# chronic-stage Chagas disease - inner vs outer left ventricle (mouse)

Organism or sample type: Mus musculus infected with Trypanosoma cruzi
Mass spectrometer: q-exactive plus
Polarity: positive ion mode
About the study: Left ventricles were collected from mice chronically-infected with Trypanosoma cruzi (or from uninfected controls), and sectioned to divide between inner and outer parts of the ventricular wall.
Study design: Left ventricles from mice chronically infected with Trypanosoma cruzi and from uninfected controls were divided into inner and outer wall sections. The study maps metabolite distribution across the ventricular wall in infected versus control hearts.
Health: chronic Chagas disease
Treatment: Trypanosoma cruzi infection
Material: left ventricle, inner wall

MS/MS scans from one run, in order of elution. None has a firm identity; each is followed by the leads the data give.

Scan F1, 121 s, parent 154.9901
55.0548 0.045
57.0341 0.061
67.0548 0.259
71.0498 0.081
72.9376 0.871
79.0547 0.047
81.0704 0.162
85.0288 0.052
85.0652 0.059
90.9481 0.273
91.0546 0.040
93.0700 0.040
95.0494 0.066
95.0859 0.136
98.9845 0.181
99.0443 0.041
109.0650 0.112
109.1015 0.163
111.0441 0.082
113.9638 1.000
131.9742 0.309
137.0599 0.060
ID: Probably not a sample metabolite as such: iron adduct ion, FeC4H7N2O+.

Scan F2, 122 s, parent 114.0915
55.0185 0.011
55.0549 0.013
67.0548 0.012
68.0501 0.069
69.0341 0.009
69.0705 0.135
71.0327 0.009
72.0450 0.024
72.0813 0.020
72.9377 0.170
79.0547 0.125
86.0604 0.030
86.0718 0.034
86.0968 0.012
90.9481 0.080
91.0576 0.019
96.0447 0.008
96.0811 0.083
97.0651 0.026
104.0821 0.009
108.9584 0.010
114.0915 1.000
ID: Tentatively Caprolactam, OC1=NCCCCC1 (C6H11NO, [M+H]+).
Structure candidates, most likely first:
  Caprolactam, OC1=NCCCCC1 as [M+H]+: 0.68
  Aminocaproic acid, NCCCCCC(=O)O as [M+H-H2O]+: 0.04
  not listed: 0.28
Fragment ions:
  114.0915: precursor
  97.0651: C6H9O+ (NH3 lost)
  96.0811: C6H10N+ (H2O lost)
  86.0968: C5H12N+ (CO lost)
  86.0604: C4H8NO+ (C2H4 lost)
  79.0547: C6H7+ (H2O + NH3 lost)
  72.0813: C4H10N+ (C2H2O lost)
  72.0450: C3H6NO+ (C3H6 lost)
  69.0705: C5H9+ (CH3NO lost)
  69.0341: C4H5O+ (C2H7N lost)
  68.0501: C4H6N+ (C2H6O lost)
  67.0548: C5H7+ (CH5NO lost)
  55.0549: C4H7+ (C2H5NO lost)
  55.0185: C3H3O+ (C3H9N lost)

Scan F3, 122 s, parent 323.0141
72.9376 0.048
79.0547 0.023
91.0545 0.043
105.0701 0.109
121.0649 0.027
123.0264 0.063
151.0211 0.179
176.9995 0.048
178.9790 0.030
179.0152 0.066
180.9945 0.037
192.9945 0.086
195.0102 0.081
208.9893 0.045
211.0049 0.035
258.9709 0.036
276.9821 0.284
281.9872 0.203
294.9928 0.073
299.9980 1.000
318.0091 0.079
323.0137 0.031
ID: Probably not a sample metabolite as such: iron adduct ion, FeC12H15N2O3S+.

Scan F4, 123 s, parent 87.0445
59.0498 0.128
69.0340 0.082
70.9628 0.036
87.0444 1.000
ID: Ion C4H7O2+, likely [M+H]+ of C4H6O2; structure open.
Structure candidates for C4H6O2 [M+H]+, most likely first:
  1,4-Butynediol, OCC#CCO: 0.07
  CC(O)=CC=O: 0.07
  oxetane-2-carbaldehyde, O=CC1CCO1: 0.05
  2-hydroxybut-2-enal, CC=C(O)C=O: 0.04
  3,3-dimethyloxiran-2-one, CC1(C)OC1=O: 0.04
  not listed: 0.73
Fragment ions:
  87.0444: precursor
  69.0340: C4H5O+ (H2O lost)
  59.0498: C3H7O+ (CO lost)

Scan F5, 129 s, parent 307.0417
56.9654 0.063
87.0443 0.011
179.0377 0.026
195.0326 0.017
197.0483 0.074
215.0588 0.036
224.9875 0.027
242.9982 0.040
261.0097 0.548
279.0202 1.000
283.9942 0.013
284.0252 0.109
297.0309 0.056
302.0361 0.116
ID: Likely metal adduct ion.

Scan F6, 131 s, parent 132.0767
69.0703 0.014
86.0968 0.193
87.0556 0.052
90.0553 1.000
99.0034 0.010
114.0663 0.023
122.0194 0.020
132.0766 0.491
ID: Likely Creatine, CN(CC(=O)O)C(=N)N (C4H9N3O2, [M+H]+). Likely class: Carboxylic acids and derivatives.
Structure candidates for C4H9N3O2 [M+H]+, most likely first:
  Creatine, CN(CC(=O)O)C(=N)N: 0.88
  not listed: 0.12
Fragment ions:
  132.0766: precursor
  90.0553: C3H8NO2+ (CH2N2 lost)
  87.0556: C3H7N2O+ (CH3NO lost)

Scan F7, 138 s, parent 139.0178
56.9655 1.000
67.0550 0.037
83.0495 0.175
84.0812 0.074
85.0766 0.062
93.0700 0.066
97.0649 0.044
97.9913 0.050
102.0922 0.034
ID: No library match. No confident formula.

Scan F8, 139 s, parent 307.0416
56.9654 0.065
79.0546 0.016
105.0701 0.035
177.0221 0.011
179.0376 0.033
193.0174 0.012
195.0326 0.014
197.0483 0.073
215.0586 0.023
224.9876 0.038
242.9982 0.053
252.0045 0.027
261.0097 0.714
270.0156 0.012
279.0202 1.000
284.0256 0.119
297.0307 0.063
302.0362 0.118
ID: Likely metal adduct ion.

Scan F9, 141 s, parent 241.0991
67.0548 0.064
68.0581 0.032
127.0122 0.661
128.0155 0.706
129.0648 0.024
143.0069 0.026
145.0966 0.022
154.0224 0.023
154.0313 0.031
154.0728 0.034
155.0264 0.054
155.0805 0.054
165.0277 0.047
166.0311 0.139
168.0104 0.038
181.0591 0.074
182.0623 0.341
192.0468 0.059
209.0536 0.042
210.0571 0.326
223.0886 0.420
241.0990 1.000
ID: Probably not a sample metabolite as such: iron adduct ion, FeC10H21N2O+.

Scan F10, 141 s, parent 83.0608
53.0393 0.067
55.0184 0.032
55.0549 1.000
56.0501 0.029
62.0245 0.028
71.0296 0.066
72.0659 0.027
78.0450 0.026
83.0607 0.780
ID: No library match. No confident formula. Low-mass fragments fit 55.0549 C4H7+, 53.0393 C4H5+.

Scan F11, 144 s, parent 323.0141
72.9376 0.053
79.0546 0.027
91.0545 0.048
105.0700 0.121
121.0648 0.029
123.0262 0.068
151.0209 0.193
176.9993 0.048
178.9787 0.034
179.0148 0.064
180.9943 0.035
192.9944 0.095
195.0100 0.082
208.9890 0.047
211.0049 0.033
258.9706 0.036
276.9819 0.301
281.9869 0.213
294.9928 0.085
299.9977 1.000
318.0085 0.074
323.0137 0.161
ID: Probably not a sample metabolite as such: iron adduct ion, FeC12H15N2O3S+.

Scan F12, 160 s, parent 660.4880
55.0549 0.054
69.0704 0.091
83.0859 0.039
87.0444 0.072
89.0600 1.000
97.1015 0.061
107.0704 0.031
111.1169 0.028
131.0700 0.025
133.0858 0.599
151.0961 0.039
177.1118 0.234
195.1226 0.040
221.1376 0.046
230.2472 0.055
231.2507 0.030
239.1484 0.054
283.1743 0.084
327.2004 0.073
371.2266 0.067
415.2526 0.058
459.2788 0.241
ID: Ion C32H70NO12+, likely [M+NH4]+ of C32H66O12; structure open. Likely class: Organooxygen compounds.
Fragment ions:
  459.2788: C20H43O11+
  371.2266: C16H35O9+
  239.1484: C10H23O6+
  230.2472: C14H32NO+
  97.1015: C7H13+
  89.0600: C4H9O2+
  87.0444: C4H7O2+
  69.0704: C5H9+
  55.0549: C4H7+

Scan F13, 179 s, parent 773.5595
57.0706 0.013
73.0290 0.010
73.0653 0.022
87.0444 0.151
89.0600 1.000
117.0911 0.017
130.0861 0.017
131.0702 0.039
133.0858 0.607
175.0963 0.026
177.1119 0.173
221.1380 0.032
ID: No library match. No confident formula. Low-mass fragments fit 89.0600 C4H9O2+, 87.0444 C4H7O2+. Often a marker: 89.0600 (polyethylene glycol unit); isomers are possible.

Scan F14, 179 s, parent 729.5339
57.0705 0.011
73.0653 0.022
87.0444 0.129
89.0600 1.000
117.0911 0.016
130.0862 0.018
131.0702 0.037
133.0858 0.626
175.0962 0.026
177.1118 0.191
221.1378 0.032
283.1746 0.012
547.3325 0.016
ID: Ion formula probably C37H77O13+. Likely class: Organooxygen compounds.
Fragment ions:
  89.0600: C4H9O2+
  87.0444: C4H7O2+

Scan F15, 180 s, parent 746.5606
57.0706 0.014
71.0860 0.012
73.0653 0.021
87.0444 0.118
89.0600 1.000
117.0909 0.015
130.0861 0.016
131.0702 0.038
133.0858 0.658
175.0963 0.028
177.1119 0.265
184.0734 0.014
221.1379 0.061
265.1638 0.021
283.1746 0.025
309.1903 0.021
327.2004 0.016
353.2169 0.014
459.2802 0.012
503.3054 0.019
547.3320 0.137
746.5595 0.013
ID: Ion formula probably C37H80NO13+. Likely class: Organooxygen compounds.
Structure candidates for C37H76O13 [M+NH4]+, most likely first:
  CCCCCCCCCCCCCOCCOCCOCCOCCOCCOCCOCCOCCOCCOCCOCCOCCO: 0.16
  CCCCCCCCCCCC(C)OCCOCCOCCOCCOCCOCCOCCOCCOCCOCCOCCOCCO (in silico): 0.06
  not listed: 0.78
Fragment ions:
  746.5595: precursor
  547.3320: C24H51O13+
  221.1379: C10H21O5+
  89.0600: C4H9O2+
  87.0444: C4H7O2+

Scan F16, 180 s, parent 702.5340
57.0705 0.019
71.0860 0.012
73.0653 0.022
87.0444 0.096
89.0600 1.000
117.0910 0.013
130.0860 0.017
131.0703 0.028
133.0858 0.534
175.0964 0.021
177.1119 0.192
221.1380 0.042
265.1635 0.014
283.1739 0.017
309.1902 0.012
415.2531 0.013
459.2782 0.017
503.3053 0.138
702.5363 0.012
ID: Ion formula probably C35H76NO12+.
Structure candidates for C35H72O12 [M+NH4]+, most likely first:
  CCCCCCCCCCCCCOCCOCCOCCOCCOCCOCCOCCOCCOCCOCCOCCO: 0.41
  not listed: 0.59
Fragment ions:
  702.5363: precursor
  503.3053: C22H47O12+
  221.1380: C10H21O5+
  89.0600: C4H9O2+
  87.0444: C4H7O2+

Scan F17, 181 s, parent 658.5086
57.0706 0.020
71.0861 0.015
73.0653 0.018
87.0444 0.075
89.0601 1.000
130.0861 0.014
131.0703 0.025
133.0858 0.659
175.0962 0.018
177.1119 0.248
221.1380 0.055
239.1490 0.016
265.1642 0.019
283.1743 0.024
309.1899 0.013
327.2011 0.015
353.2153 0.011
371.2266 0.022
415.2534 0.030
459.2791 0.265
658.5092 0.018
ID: Ion C33H72NO11+, likely [M+NH4]+ of C33H68O11; structure open. Likely class: Organooxygen compounds.
Structure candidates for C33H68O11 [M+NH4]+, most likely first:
  C13-Alcohol-10-ethoxylate, CCCCCCCCCCCCCOCCOCCOCCOCCOCCOCCOCCOCCOCCOCCO: 0.23
  CCCCCCCCCCCC(C)OCCOCCOCCOCCOCCOCCOCCOCCOCCOCCO: 0.20
  CC(C)CCCCCCCCCCOCCOCCOCCOCCOCCOCCOCCOCCOCCOCCO: 0.05
  not listed: 0.52
Fragment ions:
  658.5092: precursor
  459.2791: C20H43O11+
  221.1380: C10H21O5+
  89.0601: C4H9O2+
  87.0444: C4H7O2+

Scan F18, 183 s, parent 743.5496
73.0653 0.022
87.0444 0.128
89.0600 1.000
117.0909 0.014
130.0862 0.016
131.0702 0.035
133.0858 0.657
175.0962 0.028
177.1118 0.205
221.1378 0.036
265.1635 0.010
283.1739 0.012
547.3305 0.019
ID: [M+H]+ of C38H78O13; a weak lead is CCCCCCCCCCCCCCOCCOCCOCCOCCOCCOCCOCCOCCOCCOCCOCCOCCO or something close to it. Likely class: Organooxygen compounds.
Structure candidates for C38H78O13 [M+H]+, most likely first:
  CCCCCCCCCCCCCCOCCOCCOCCOCCOCCOCCOCCOCCOCCOCCOCCOCCO: 0.54
  not listed: 0.46
Fragment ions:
  89.0600: C4H9O2+
  87.0444: C4H7O2+

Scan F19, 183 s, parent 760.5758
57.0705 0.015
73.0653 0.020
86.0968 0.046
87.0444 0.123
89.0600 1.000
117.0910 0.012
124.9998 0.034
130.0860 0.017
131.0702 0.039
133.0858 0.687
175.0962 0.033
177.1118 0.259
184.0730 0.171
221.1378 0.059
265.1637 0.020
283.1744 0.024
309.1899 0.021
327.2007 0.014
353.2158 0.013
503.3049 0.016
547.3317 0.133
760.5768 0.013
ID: [M+NH4]+ of C38H78O13; a weak lead is CCCCCCCCCCCCCCOCCOCCOCCOCCOCCOCCOCCOCCOCCOCCOCCOCCO or something close to it. Likely class: Organooxygen compounds.
Structure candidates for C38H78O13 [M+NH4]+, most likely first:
  CCCCCCCCCCCCCCOCCOCCOCCOCCOCCOCCOCCOCCOCCOCCOCCOCCO: 0.52
  not listed: 0.48
Fragment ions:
  760.5768: precursor
  547.3317: C24H51O13+
  221.1378: C10H21O5+
  184.0730: C9H12O4+•
  89.0600: C4H9O2+
  87.0444: C4H7O2+

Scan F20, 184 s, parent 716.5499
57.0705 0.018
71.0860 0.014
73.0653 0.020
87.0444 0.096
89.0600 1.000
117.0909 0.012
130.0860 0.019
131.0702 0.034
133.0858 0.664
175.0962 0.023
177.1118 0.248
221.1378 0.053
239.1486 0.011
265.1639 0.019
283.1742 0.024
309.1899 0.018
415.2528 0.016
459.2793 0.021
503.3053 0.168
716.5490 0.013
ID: Ion C36H78NO12+, likely [M+NH4]+ of C36H74O12; structure open. Likely class: Organooxygen compounds.
Structure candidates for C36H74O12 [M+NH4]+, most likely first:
  CCCCCCCCCCCCCCOCCOCCOCCOCCOCCOCCOCCOCCOCCOCCOCCO: 0.46
  not listed: 0.54
Fragment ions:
  716.5490: precursor
  503.3053: C22H47O12+
  221.1378: C10H21O5+
  89.0600: C4H9O2+
  87.0444: C4H7O2+

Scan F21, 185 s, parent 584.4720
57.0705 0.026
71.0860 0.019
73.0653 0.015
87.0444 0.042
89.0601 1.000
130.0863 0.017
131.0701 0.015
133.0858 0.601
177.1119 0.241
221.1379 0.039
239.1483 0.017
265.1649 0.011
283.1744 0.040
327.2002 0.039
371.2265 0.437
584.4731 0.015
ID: [M+NH4]+ of C30H62O9; a weak lead is CCCCCCCCCCCCCCOCCOCCOCCOCCOCCOCCOCCOCCO or something close to it. Likely class: Organooxygen compounds.
Structure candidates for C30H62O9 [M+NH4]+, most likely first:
  CCCCCCCCCCCCCCOCCOCCOCCOCCOCCOCCOCCOCCO: 0.60
  not listed: 0.40
Fragment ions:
  584.4731: precursor
  283.1744: C12H27O7+
  89.0601: C4H9O2+
  87.0444: C4H7O2+

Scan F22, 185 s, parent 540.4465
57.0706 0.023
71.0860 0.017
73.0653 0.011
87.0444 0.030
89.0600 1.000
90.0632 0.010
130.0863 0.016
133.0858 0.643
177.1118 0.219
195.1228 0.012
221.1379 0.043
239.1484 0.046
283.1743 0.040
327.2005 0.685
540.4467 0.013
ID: [M+NH4]+ of C28H58O8; a weak lead is CCCCCCCCCCCCCCOCCOCCOCCOCCOCCOCCOCCO or something close to it. Likely class: Organooxygen compounds.
Structure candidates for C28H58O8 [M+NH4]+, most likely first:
  CCCCCCCCCCCCCCOCCOCCOCCOCCOCCOCCOCCO: 0.61
  not listed: 0.39
Fragment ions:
  540.4467: precursor
  327.2005: C14H31O8+
  239.1484: C10H23O6+
